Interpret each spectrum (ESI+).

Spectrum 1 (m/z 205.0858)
5–20 %: 57.071 [C4H9+ from *CCCC],71.020,131.118
> 50 %: 71.024,87.045 [C4H7O2+ (C8H6O lost)],149.023 [C8H5O3+ from *C(=O)c1ccccc1C(=O)O]
[M+H-H2O]+ of C12H14O4, probably Monobutyl phthalate, CCCCOC(=O)c1ccccc1C(=O)O. (p = 0.76). Observed at 20.5 min.
Structure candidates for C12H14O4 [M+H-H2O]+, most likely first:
- 76% Monobutyl phthalate, CCCCOC(=O)c1ccccc1C(=O)O
- 24% something else

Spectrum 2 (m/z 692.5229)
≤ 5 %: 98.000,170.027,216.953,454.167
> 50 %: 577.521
Ranked ion formulas (unconfirmed): C37H75NO8P+ 0.12. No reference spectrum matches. Observed at 20.5 min.

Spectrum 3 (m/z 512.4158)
≤ 5 %: 278.745
5–20 %: 495.385
20–50 %: 327.202 [C14H31O8+ (C12H27N lost)]
> 50 %: 512.417 [C26H58NO8+ precursor]
Best ion formula, uncertain: C26H58NO8+. This scan alone may not settle the call. (p = 0.76). Observed at 20.6 min.
Structure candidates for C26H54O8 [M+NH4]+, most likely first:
- 11% Dodecylheptaglycol, CCCCCCCCCCCCOCCOCCOCCOCCOCCOCCOCCO
- 3% CCCCCCCCCCC(C)OCCOCCOCCOCCOCCOCCOCCO (in silico)
- 86% something else

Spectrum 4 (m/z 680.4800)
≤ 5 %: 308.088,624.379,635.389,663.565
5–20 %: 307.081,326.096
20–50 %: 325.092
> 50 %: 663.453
Mass differences fit NH3 to 663.453. Ranked ion formulas (unconfirmed): C35H70NO9S+ 0.79. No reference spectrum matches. Observed at 20.6 min.

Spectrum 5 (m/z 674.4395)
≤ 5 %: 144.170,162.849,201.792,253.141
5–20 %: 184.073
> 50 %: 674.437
Best ion formula, uncertain: C35H65NO9P+. This scan alone may not settle the call. Observed at 20.7 min.

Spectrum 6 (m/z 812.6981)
≤ 5 %: 137.120,239.925,542.986,564.904,723.606
5–20 %: 71.005,723.727,777.661 [C48H89O7+ (H2O + NH3 lost)]
20–50 %: 71.009,227.128 [C12H19O4+],607.568 [C39H75O4+]
> 50 %: 511.400 [C30H55O6+],812.694 [C48H94NO8+ precursor]
Best ion formula, uncertain: C48H94NO8+. This scan alone may not settle the call. (p = 0.78). Observed at 20.7 min.

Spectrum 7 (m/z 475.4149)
5–20 %: 52.951,193.056,226.024
20–50 %: 107.049 [C7H7O+],167.070 [C9H11O3+]
> 50 %: 149.060 [C9H9O2+],419.353 [C27H47O3+ (C4H8 lost)]
[M+H]+ of C31H54O3; a weak lead is octadecyl 3-(3-tert-butyl-4-hydroxyphenyl)propanoate, CCCCCCCCCCCCCCCCCCOC(=O)CCc1ccc(O)c(C(C)(C)C)c1 or something close to it. Likely class: Fatty Acyls. (p = 0.52). Observed at 20.8 min.
Structure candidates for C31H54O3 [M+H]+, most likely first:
- 35% octadecyl 3-(3-tert-butyl-4-hydroxyphenyl)propanoate, CCCCCCCCCCCCCCCCCCOC(=O)CCc1ccc(O)c(C(C)(C)C)c1
- 6% tetradecyl 3-(3,5-ditert-butyl-4-hydroxyphenyl)propanoate, CCCCCCCCCCCCCCOC(=O)CCc1cc(C(C)(C)C)c(O)c(C(C)(C)C)c1
- 4% octadecan-2-yl 3-(3-tert-butyl-4-hydroxyphenyl)propanoate, CCCCCCCCCCCCCCCCC(C)OC(=O)CCc1ccc(O)c(C(C)(C)C)c1
- 4% octadecyl 3-(2-tert-butyl-4-hydroxyphenyl)propanoate, CCCCCCCCCCCCCCCCCCOC(=O)CCc1ccc(O)cc1C(C)(C)C
- 51% something else

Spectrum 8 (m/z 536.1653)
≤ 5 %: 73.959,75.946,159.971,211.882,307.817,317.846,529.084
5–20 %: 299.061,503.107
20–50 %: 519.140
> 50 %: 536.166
Reads as siloxane background ion. This scan alone may not settle the call. (p = 0.86). Observed at 20.8 min.

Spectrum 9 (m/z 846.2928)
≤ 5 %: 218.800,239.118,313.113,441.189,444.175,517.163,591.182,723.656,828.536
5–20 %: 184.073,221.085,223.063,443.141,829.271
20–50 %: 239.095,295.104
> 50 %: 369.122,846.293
Reads as siloxane background ion. This scan alone may not settle the call. (p = 0.93). Observed at 20.8 min.

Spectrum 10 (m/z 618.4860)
≤ 5 %: 155.103,216.846
5–20 %: 442.516,572.309
20–50 %: 88.077 [C4H10NO+],520.508 [C34H66NO2+ (H3PO4 lost)]
> 50 %: 600.477 [C34H67NO5P+ (H2O lost)]
Best ion formula, uncertain: C34H69NO6P+. This scan alone may not settle the call. (p = 0.54). Observed at 20.8 min.

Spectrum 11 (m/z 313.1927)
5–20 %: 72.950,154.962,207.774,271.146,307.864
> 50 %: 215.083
Best ion formula, uncertain: C19H25N2O2+. Observed at 20.8 min.

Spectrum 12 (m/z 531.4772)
≤ 5 %: 56.947,102.000,107.050,427.877,490.383,499.948
5–20 %: 167.071 [C9H11O3+],531.475 [C35H63O3+ precursor]
20–50 %: 149.060 [C9H9O2+]
> 50 %: 419.352 [C27H47O3+ (C8H16 lost)],475.414 [C31H55O3+ (C4H8 lost)]
[M+H]+ of C35H62O3; probably Irganox 1076, CCCCCCCCCCCCCCCCCCOC(=O)CCc1cc(C(C)(C)C)c(O)c(C(C)(C)C)c1 or a near isomer. Likely class: Fatty Acyls. (p = 0.89). Observed at 20.9 min.
Structure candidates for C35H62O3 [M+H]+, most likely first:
- 47% Irganox 1076, CCCCCCCCCCCCCCCCCCOC(=O)CCc1cc(C(C)(C)C)c(O)c(C(C)(C)C)c1
- 53% something else

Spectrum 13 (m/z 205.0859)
≤ 5 %: 53.030,59.088
5–20 %: 173.897
> 50 %: 87.045 [C4H7O2+ (C8H6O lost)],149.023 [C8H5O3+ (C4H8 lost)]
Tentatively Monobutyl phthalate, CCCCOC(=O)c1ccccc1C(=O)O (C12H14O4, [M+H-H2O]+). This scan alone may not settle the call. (p = 0.63). Observed at 20.9 min.
Structure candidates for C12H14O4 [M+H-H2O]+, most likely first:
- 63% Monobutyl phthalate, CCCCOC(=O)c1ccccc1C(=O)O
- 37% something else

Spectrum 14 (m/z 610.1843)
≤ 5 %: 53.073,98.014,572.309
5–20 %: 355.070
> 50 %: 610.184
Reads as siloxane background ion. This scan alone may not settle the call. (p = 0.89). Observed at 20.9 min.

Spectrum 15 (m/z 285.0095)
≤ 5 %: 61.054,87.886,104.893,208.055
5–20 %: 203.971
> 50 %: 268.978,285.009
Reads as inorganic or metal-containing ion. (p = 0.65). Observed at 20.9 min.

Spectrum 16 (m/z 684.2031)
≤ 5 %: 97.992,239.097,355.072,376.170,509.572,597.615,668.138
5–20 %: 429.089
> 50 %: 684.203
Reads as siloxane background ion. This scan alone may not settle the call. (p = 0.92). Observed at 20.9 min.

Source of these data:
Instrument: Q Exactive
This injection: run type: standard; material: lipid standard mix
Dataset: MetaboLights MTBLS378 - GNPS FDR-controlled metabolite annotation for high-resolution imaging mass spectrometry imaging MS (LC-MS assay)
Tags: GNPS Metabolomics MetaboLights
